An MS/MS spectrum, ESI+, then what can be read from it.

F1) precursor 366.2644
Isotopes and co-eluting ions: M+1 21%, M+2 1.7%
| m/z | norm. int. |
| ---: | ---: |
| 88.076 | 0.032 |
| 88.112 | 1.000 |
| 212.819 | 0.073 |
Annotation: Ion formula probably C21H36NO4+. Estimated probability 0.78. Elutes at 11.2 min. Energy setting: 30.
Annotated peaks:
  88.112 = C5H14N+

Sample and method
Species: Arabidopsis thaliana
Mass spectrometer: Thermo Q Exactive HF hybrid Orbitrap
Method: lipidomics, CSH C18, positive mode
Material: plant tissue
Data set: Arabidopsis Nit1 knockout metabolomics
